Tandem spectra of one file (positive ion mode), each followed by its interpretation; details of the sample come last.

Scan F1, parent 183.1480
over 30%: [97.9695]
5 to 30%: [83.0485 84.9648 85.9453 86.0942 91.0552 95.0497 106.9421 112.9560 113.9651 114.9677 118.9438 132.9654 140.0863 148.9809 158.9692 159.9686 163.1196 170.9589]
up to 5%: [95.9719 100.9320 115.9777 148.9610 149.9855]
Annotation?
Small ions: 95.0497 C6H7O+. Elutes at 80 s.

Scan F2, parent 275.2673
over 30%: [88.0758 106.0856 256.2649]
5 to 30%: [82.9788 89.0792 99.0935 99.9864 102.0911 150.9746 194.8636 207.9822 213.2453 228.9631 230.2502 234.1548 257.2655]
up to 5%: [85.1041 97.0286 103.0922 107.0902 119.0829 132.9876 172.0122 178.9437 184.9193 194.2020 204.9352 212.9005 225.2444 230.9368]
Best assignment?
Small ions: 106.0856 C4H12NO2+. Elutes at 256 s.

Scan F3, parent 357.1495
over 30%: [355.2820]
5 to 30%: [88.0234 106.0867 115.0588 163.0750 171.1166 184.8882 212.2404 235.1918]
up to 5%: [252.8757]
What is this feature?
Small ions: 171.1166 C13H15+, 106.0867 C4H12NO2+. Elutes at 405 s.

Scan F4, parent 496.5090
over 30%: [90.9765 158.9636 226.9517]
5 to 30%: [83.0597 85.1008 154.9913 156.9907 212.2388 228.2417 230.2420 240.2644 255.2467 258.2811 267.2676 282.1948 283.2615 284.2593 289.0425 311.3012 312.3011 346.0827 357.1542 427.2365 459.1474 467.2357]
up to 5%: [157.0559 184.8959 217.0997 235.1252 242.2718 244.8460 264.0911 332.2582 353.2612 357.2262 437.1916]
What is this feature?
Small ions: 85.1008 C6H13+, 83.0597 C4H7N2+. Elutes at 411 s.

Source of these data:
Instrument: maXis
Run type: blank
Method: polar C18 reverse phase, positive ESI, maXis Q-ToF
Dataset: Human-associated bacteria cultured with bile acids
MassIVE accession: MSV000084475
